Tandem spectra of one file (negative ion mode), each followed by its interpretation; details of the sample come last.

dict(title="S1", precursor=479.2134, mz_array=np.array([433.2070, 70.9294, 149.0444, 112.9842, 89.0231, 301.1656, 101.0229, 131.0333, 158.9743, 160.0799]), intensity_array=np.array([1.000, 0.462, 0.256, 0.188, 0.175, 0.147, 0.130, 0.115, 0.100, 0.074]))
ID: Composition C21H35O12-; not identified further. Retention time: 65 s. Collision energy 21.5.

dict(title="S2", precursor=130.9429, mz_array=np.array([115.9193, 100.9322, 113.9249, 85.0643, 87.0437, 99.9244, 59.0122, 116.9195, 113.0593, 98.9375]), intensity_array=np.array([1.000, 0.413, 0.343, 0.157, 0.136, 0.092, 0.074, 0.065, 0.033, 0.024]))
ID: Likely inorganic or metal-containing ion. Estimated probability 0.80. The spectrum may be mixed. Retention time: 58 s. Collision energy 21.5.

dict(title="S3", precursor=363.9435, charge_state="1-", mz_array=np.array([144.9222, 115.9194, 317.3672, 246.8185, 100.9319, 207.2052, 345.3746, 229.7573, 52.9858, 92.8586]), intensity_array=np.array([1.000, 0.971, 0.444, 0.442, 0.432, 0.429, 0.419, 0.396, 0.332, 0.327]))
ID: Likely inorganic or metal-containing ion. Estimated probability 0.65. Retention time: 21 s. Collision energy 21.5.

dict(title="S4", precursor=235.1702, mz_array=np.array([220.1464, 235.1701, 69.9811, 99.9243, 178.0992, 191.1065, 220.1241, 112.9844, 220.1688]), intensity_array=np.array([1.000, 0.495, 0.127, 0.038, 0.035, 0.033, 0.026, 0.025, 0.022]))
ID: Likely formula C15H24O2 ([M-H]-, ion C15H23O2-). This scan alone may not settle the call. Estimated probability 0.92. Retention time: 62 s. Collision energy 21.5.
Assigned peaks: 235.1701 = C15H23O2- (precursor); 220.1464 = C14H20O2-•
Ranked candidates for C15H24O2 [M-H]-: 0.20 2,6-di-tert-butyl-4-methoxyphenol, COc1cc(C(C)(C)C)c(O)c(C(C)(C)C)c1; 0.10 2,3-dibutyl-4-methoxyphenol, CCCCc1c(O)ccc(OC)c1CCCC; 0.08 2,5-dibutyl-4-methoxyphenol, CCCCc1cc(OC)c(CCCC)cc1O; 0.08 2,5-Di-tert-butyl-4-methoxyphenol, COc1cc(C(C)(C)C)c(O)cc1C(C)(C)C; 0.54 something else

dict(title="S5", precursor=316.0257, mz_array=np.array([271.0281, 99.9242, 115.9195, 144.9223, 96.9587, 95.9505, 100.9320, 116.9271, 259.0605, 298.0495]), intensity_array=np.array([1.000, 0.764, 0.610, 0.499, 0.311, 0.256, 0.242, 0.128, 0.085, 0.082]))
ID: Likely inorganic or metal-containing ion. Estimated probability 0.80. Retention time: 65 s. Collision energy 21.5.

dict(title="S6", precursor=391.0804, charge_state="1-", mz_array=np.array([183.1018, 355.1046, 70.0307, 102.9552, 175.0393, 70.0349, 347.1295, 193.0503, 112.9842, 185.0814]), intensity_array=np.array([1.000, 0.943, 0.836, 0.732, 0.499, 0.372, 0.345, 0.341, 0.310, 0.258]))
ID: Composition C16H20ClO9-; not identified further. The spectrum may be mixed. Retention time: 58 s. Collision energy 21.5.

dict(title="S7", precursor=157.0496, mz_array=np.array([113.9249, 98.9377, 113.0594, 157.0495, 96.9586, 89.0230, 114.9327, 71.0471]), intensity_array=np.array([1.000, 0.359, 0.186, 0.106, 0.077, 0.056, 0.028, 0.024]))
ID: Likely inorganic or metal-containing ion. Estimated probability 0.80. The spectrum may be mixed. Retention time: 57 s. Collision energy 21.5.

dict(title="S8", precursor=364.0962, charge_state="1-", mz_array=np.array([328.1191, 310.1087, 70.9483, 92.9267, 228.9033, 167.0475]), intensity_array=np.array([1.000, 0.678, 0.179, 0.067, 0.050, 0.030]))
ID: Likely N-trans-Feruloyloctopamine, COc1cc(C=CC(=O)NCC(O)c2ccc(O)cc2)ccc1O or a close isomer (C18H19NO5, [M+Cl]-). Estimated probability 0.86. Retention time: 56 s. Collision energy 21.5.
Assigned peaks: 328.1191 = C18H18NO5-; 310.1087 = C18H16NO4-
Ranked candidates for C18H19NO5 [M+Cl]-: 0.28 N-trans-Feruloyloctopamine, COc1cc(C=CC(=O)NCC(O)c2ccc(O)cc2)ccc1O; 0.72 something else

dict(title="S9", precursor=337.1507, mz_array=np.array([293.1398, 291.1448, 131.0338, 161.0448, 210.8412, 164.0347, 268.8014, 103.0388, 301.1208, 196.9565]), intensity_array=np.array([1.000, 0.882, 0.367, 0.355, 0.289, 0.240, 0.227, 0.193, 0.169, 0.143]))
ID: Tentative composition C14H25O9-. Retention time: 56 s. Collision energy 21.5.

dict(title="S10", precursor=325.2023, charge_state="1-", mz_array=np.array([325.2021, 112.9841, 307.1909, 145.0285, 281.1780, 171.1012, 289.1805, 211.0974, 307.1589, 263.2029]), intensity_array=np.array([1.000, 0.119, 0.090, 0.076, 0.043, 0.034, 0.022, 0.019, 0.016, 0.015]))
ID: Likely formula C18H30O5 ([M-H]-, ion C18H29O5-). Retention time: 63 s. Collision energy 21.5.

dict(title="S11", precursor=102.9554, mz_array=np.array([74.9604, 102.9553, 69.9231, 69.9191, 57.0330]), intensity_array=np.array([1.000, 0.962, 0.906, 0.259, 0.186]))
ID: Likely inorganic or metal-containing ion. Estimated probability 0.80. Retention time: 53 s. Collision energy 21.5.

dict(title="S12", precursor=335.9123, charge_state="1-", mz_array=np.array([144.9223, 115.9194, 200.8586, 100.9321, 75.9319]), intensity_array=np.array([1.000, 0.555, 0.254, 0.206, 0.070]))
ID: Likely inorganic or metal-containing ion. Estimated probability 0.80. Retention time: 49 s. Collision energy 21.5.

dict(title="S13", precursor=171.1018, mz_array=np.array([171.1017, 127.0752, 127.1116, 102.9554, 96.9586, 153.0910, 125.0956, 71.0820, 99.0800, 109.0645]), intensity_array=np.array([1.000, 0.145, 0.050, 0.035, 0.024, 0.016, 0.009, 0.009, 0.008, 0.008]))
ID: Precursor loses H2O to 153.0910, CO2 to 127.1116. Retention time: 61 s. Collision energy 21.5.

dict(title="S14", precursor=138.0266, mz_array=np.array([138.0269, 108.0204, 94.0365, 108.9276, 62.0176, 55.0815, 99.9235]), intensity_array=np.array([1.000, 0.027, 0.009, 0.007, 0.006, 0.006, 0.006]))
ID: Precursor loses CO2 to 94.0365. Retention time: 58 s. Collision energy 21.5.

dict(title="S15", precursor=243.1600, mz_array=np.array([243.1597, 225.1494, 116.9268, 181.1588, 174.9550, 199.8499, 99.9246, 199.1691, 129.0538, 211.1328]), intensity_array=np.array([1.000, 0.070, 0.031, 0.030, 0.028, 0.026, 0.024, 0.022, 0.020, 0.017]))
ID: Likely formula C13H24O4 ([M-H]-, ion C13H23O4-). Retention time: 67 s. Collision energy 21.5.

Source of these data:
Source: Solanum lycopersicum
Instrument: Thermo Q Exactive Plus Orbitrap
Study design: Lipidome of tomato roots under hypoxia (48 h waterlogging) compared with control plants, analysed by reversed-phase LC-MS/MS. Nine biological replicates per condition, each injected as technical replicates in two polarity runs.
Method: C30 reversed phase, negative mode
Strain: Moneymaker
Treatment: control (no waterlogging)
Extract: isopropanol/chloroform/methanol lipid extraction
Material: roots
Dataset: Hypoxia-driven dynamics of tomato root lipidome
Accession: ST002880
